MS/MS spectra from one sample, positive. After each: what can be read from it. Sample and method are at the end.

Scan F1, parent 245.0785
245.079 31 = C12H14NaO4+ precursor;
226.180 5;
211.133 5;
181.097 3;
169.086 6 = C9H13O3+ (C3HNaO lost);
145.086 10;
124.087 50;
109.065 6 = C7H9O+ (C5H5NaO3 lost);
107.086 3;
89.023 100 = C3H5O3+ (C9H9NaO lost);
86.097 4;
81.070 4;
71.013 20 = C3H3O2+ (C9H11NaO2 lost);
57.070 20 = C4H9+ (C8H5NaO4 lost)
ID: Likely Diethyl phthalate, CCOC(=O)c1ccccc1C(=O)OCC (C12H14O4, [M+Na]+). Likely class: Benzene and substituted derivatives. This ion alone may not settle the call. RT = 4.5 min

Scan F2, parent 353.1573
353.157 100 = C16H26NaO7+ precursor;
319.190 1;
308.900 1;
267.120 1 = C12H20NaO5+ (C4H6O2 lost);
167.107 1 = C10H15O2+ (C6H11NaO5 lost);
147.117 1 = C11H15+;
133.101 1 = C10H13+;
113.060 1 = C6H9O2+;
107.085 2 = C8H11+;
93.070 1 = C7H9+;
90.977 2;
81.070 1 = C6H9+;
80.948 1;
69.045 1
ID: Tentative composition C16H26NaO7+. RT = 4.3 min

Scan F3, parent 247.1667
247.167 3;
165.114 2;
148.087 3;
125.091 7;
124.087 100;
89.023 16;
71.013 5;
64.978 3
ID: Composition C14H24NaO2+; not identified further. This ion alone may not settle the call. RT = 4.6 min

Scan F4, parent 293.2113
293.211 32 = C18H29O3+ precursor;
277.216 31;
275.201 39 = C18H27O2+ (H2O lost);
163.112 32 = C11H15O+ (C7H14O2 lost);
158.964 30;
151.112 34 = C10H15O+ (C8H14O2 lost);
121.101 31 = C9H13+ (C9H16O3 lost);
107.086 33 = C8H11+ (C10H18O3 lost);
105.070 30 = C8H9+ (C10H20O3 lost);
95.086 33 = C7H11+ (C11H18O3 lost);
93.070 35 = C7H9+;
90.977 100;
81.070 36 = C6H9+;
79.054 30 = C6H7+
ID: Composition C18H29O3+; not identified further. RT = 4.6 min

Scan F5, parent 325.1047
325.105 100 = C17H18NaO5+ precursor;
307.190 10;
303.922 9;
291.195 9;
289.180 14;
169.086 7 = C9H13O3+ (C8H5NaO2 lost);
135.081 8 = C9H11O+ (C8H7NaO4 lost);
133.101 8 = C10H13+ (C7H5NaO5 lost);
123.081 9 = C8H11O+;
121.101 9 = C9H13+;
113.060 9 = C6H9O2+;
109.065 15 = C7H9O+;
99.044 10 = C5H7O2+;
81.070 12 = C6H9+
ID: Tentative composition C17H18NaO5+. RT = 4.3 min

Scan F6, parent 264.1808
247.154 2;
187.112 2;
145.086 20 = C7H13O3+ (C5H13NO2 lost);
135.081 7 = C9H11O+ (C3H15NO4 lost);
122.072 3;
95.086 2;
90.027 3;
89.023 100 = C3H5O3+ (C9H21NO2 lost);
71.013 17 = C3H3O2+ (C9H23NO3 lost);
57.070 13 = C4H9+ from *CCCC
ID: Likely dibutyl (s)-malate, CCCCOC(=O)CC(O)C(=O)OCCCC (C12H22O5, [M+NH4]+). RT = 4.5 min.
Candidates for C12H22O5 [M+NH4]+, with the chance of each: dibutyl (s)-malate, CCCCOC(=O)CC(O)C(=O)OCCCC (0.72); other (0.28)

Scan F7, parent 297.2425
279.232 50 = C18H31O2+ (H2O lost);
261.222 20 = C18H29O+ (2 H2O lost);
135.117 27 = C10H15+ (C8H18O3 lost);
133.102 23 = C10H13+ (C8H20O3 lost);
121.101 35 = C9H13+ (C9H20O3 lost);
109.101 54 = C8H13+ (C10H20O3 lost);
107.086 26 = C8H11+ (C10H22O3 lost);
99.081 19 = C6H11O+ (C12H22O2 lost);
95.086 94 = C7H11+;
83.086 25 = C6H11+;
81.070 100 = C6H9+;
69.070 30 = C5H9+;
67.055 85 = C5H7+;
57.070 25 = C4H9+
ID: Tentatively the lipid FA 18:1;O2 (C18H34O4, [M+H-H2O]+). RT = 4.5 min

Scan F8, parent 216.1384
216.138 100 = C14H18NO+ precursor;
203.128 6;
155.070 6;
153.091 5;
125.096 19 = C8H13O+ (C6H5N lost);
123.081 8 = C8H11O+ (C6H7N lost);
111.044 7;
107.086 6 = C8H11+ (C6H7NO lost);
97.101 16 = C7H13+ (C7H5NO lost);
95.085 7 = C7H11+ (C7H7NO lost);
90.977 7;
83.086 5 = C6H11+ (C8H7NO lost);
80.948 29;
55.055 5 = C4H7+ (C10H11NO lost)
ID: Ion C14H18NO+, likely [M+H]+ of C14H17NO; structure open. RT = 4.6 min

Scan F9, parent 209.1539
209.154 100 = C13H21O2+ precursor;
193.123 5 = C12H17O2+ (CH4 lost);
153.091 2 = C9H13O2+ (C4H8 lost);
151.112 1 = C10H15O+ (C3H6O lost);
151.075 1 = C9H11O2+ (C4H10 lost);
149.060 11;
146.030 2;
135.117 1 = C10H15+ (C3H6O2 lost);
135.081 1 = C9H11O+ (C4H10O lost);
133.102 1 = C10H13+ (C3H8O2 lost);
107.086 2 = C8H11+ (C5H10O2 lost);
105.034 5 = C7H5O+ (C6H16O lost);
95.086 1 = C7H11+ (C6H10O2 lost);
57.070 3 = C4H9+ (C9H12O2 lost)
ID: Tentative composition C13H21O2+. RT = 4.5 min

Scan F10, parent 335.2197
335.220 100 = C18H32NaO4+ precursor;
317.210 4 = C18H30NaO3+ (H2O lost);
173.118 12 = C9H17O3+ (C9H15NaO lost);
155.107 7 = C9H15O2+ (C9H17NaO2 lost);
149.096 4 = C10H13O+ (C8H19NaO3 lost);
123.080 5 = C8H11O+;
113.060 5 = C6H9O2+;
109.101 5 = C8H13+;
109.065 4 = C7H9O+;
99.044 5 = C5H7O2+;
97.065 5 = C6H9O+;
95.086 4 = C7H11+;
83.086 4 = C6H11+;
69.070 4 = C5H9+
ID: Tentative composition C18H32NaO4+. This scan alone may not settle the call. RT = 4.6 min

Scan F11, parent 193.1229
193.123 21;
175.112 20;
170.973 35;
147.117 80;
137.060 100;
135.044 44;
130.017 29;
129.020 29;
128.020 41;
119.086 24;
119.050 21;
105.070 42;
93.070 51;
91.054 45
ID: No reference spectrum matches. No formula scored well. Mass differences fit H2O to 175.112, CH2O2 to 147.117, C4H8 to 137.060. Fragments with one fitting formula: 147.117 C11H15+, 137.060 C8H9O2+, 119.086 C9H11+, 105.070 C8H9+, 93.070 C7H9+, 91.054 C7H7+. RT = 4.6 min

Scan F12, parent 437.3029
419.327 21;
401.280 21 = C24H37N2O3+ (2 H2O lost);
257.190 22 = C18H25O+ (C6H16N2O4 lost);
147.080 19 = C10H11O+;
145.134 37 = C7H17N2O+;
129.102 16 = C6H13N2O+;
128.107 53 = C7H14NO+;
115.087 33 = C5H11N2O+;
112.076 50 = C6H10NO+;
109.101 19 = C8H13+;
95.085 17 = C7H11+;
81.070 32 = C6H9+;
70.065 100 = C4H8N+;
67.055 22 = C5H7+
ID: Tentative composition C24H41N2O5+. RT = 4.4 min

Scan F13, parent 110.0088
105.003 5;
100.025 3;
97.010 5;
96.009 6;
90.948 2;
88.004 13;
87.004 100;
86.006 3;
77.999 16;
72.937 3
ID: Likely magnesium adduct ion: MgC3H4NO2+. RT = 4.6 min

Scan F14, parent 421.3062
404.299 31;
403.296 100 = C24H39N2O3+ (H2O lost);
344.258 16 = C22H34NO2+ (C2H7NO2 lost);
273.185 14 = C18H25O2+ (C6H16N2O2 lost);
245.190 11 = C17H25O+ (C7H16N2O3 lost);
175.076 17 = C11H11O2+;
163.075 11 = C10H11O2+;
151.075 10 = C9H11O2+;
149.096 16 = C10H13O+;
147.081 17 = C10H11O+;
131.118 20 = C6H15N2O+;
114.092 41 = C6H12NO+;
81.070 12 = C6H9+;
67.055 16 = C5H7+
ID: Ion C24H41N2O4+, likely [M+H]+ of C24H40N2O4; structure open. RT = 4.6 min

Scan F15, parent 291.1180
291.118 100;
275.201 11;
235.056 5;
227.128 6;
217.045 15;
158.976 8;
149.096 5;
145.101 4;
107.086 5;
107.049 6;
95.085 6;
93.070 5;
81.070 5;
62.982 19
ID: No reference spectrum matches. No formula scored well. Mass differences fit C4H8 to 235.056. Fragments with one fitting formula: 149.096 C10H13O+, 145.101 C11H13+, 107.086 C8H11+, 107.049 C7H7O+, 95.085 C7H11+, 93.070 C7H9+, 81.070 C6H9+. RT = 4.5 min

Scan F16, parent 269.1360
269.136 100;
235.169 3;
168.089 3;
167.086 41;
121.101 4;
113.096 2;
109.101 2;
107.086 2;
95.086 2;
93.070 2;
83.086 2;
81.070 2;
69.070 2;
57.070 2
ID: Tentative composition C12H22NaO5+. RT = 4.5 min

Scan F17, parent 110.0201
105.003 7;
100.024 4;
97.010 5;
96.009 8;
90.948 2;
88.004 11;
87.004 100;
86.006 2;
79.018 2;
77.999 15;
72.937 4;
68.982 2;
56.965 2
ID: Likely magnesium adduct ion: MgC2H4N3O+. RT = 4.4 min

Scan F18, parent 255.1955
238.188 8;
237.185 46 = C15H25O2+ (H2O lost);
219.174 16 = C15H23O+ (2 H2O lost);
191.180 28 = C14H23+ (CH2O2 + H2O lost);
179.143 8 = C12H19O+ (C3H8O2 lost);
177.164 8 = C13H21+ (C2H6O3 lost);
167.086 100;
161.132 7 = C12H17+ (C3H10O3 lost);
137.096 9 = C9H13O+ (C6H14O2 lost);
135.117 10 = C10H15+ (C5H12O3 lost);
121.101 14 = C9H13+ (C6H14O3 lost);
109.101 25 = C8H13+ (C7H14O3 lost);
107.086 16 = C8H11+ (C7H16O3 lost);
95.086 13 = C7H11+ (C8H16O3 lost)
ID: Ion C15H27O3+, likely [M+H]+ of C15H26O3; structure open. RT = 4.6 min

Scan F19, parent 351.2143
351.214 100 = C18H32NaO5+ precursor;
194.118 2;
189.112 2 = C9H17O4+ (C9H15NaO lost);
165.091 3 = C10H13O2+ (C8H19NaO3 lost);
123.081 2 = C8H11O+;
109.101 3 = C8H13+;
107.086 3 = C8H11+;
97.101 2 = C7H13+;
97.065 3 = C6H9O+;
95.085 3 = C7H11+;
93.070 4 = C7H9+;
90.977 8;
80.948 5;
59.050 2 = C3H7O+
ID: Ion C18H32NaO5+, likely [M+Na]+ of C18H32O5; structure open. This scan alone may not settle the call. RT = 4.5 min

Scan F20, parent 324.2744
307.247 10 = C16H35O5+ (NH3 lost);
191.107 12;
173.154 20 = C10H21O2+ (C6H17NO3 lost);
172.167 9;
139.112 10 = C9H15O+ (C7H23NO4 lost);
135.081 8 = C9H11O+ (C7H27NO4 lost);
123.081 8 = C8H11O+;
121.101 12 = C9H13+;
115.112 16 = C7H15O+;
95.086 10 = C7H11+;
91.888 14;
81.070 10 = C6H9+;
69.070 12 = C5H9+;
59.050 100 = C3H7O+
ID: Tentative composition C16H38NO5+. RT = 4.6 min.
Candidates for C16H34O5 [M+NH4]+, with the chance of each: 3-[3-[3-(3-butoxypropoxy)propoxy]propoxy]propan-1-ol, CCCCOCCCOCCCOCCCOCCCO (0.19); other (0.81)

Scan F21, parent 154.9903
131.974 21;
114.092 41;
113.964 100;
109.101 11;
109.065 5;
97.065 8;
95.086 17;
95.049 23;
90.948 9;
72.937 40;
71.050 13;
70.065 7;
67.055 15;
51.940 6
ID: Likely iron adduct ion: FeC4H7N2O+. RT = 4.4 min

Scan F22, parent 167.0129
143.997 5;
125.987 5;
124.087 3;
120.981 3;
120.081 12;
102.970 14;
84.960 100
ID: Likely calcium adduct ion: CaC5H7N2O2+. RT = 4.5 min

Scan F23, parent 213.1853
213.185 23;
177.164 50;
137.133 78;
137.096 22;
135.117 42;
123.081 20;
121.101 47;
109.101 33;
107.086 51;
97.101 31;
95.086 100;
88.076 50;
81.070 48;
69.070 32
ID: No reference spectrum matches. No formula scored well. Mass differences fit 2 H2O to 177.164. Fragments with one fitting formula: 137.133 C10H17+, 109.101 C8H13+, 97.101 C7H13+, 95.086 C7H11+, 81.070 C6H9+, 69.070 C5H9+. RT = 4.6 min

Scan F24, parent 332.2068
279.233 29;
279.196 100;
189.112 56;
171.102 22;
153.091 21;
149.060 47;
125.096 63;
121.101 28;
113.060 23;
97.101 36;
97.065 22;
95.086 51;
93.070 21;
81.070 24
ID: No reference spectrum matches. No formula scored well. Fragments with one fitting formula: 171.102 C9H15O3+, 125.096 C8H13O+, 121.101 C9H13+, 113.060 C6H9O2+, 97.101 C7H13+, 97.065 C6H9O+, 95.086 C7H11+, 93.070 C7H9+, 81.070 C6H9+. RT = 4.4 min

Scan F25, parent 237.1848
237.185 37 = C15H25O2+ precursor;
219.174 20 = C15H23O+ (H2O lost);
172.978 24;
163.075 100;
161.132 21 = C12H17+ (C3H8O2 lost);
151.112 29 = C10H15O+ (C5H10O lost);
137.096 28 = C9H13O+ (C6H12O lost);
123.081 30 = C8H11O+ (C7H14O lost);
121.101 28 = C9H13+ (C6H12O2 lost);
109.101 20 = C8H13+ (C7H12O2 lost);
105.034 95 = C7H5O+ (C8H20O lost);
95.086 23 = C7H11+ (C8H14O2 lost);
90.977 21;
59.050 61 = C3H7O+ (C12H18O lost)
ID: Ion C15H25O2+, likely [M+H]+ of C15H24O2; structure open. RT = 4.6 min

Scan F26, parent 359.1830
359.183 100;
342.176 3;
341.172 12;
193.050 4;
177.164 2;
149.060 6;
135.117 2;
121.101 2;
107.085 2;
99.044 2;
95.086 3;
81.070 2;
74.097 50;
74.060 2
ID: Tentative composition C19H28NaO5+. This scan alone may not settle the call. RT = 4.3 min

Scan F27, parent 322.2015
307.248 8;
200.173 6;
199.170 44 = C12H23O2+ (C6H5NO2 lost);
176.143 8 = C12H18N+ (C6H10O4 lost);
173.154 12 = C10H21O2+ (C8H7NO2 lost);
117.091 7 = C6H13O2+;
115.112 10 = C7H15O+;
113.060 8 = C6H9O2+;
109.101 6 = C8H13+;
95.086 7 = C7H11+;
81.070 5 = C6H9+;
69.034 6 = C4H5O+;
59.050 100 = C3H7O+;
57.070 10 = C4H9+
ID: Likely Estetrol, CC12CCC3c4ccc(O)cc4CCC3C1C(O)C(O)C2O (C18H24O4, [M+NH4]+). RT = 4.5 min.
Candidates for C18H24O4 [M+NH4]+, with the chance of each: Estetrol, CC12CCC3c4ccc(O)cc4CCC3C1C(O)C(O)C2O (0.81); other (0.19)

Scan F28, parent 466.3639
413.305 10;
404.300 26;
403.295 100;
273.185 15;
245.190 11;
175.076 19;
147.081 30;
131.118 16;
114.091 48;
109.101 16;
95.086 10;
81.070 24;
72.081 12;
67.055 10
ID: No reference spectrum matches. Candidate ion formulas, none certain: C26H48N3O4+ 0.47. Fragments with one fitting formula: 131.118 C6H15N2O+, 114.091 C6H12NO+, 109.101 C8H13+, 95.086 C7H11+, 81.070 C6H9+, 72.081 C4H10N+, 67.055 C5H7+. RT = 4.5 min

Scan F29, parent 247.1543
145.086 9 = C7H13O3+ (C5H10O2 lost);
124.087 27;
90.027 4;
89.023 100 = C3H5O3+ (C9H18O2 lost);
71.013 22 = C3H3O2+ (C9H20O3 lost);
57.070 20 = C4H9+ (C8H14O5 lost)
ID: [M+H]+ of C12H22O5; best candidate, uncertain: dibutyl (s)-malate, CCCCOC(=O)CC(O)C(=O)OCCCC. Likely class: Hydroxy acids and derivatives. RT = 4.5 min.
Candidates for C12H22O5 [M+H]+, with the chance of each: dibutyl (s)-malate, CCCCOC(=O)CC(O)C(=O)OCCCC (0.67); other (0.33)
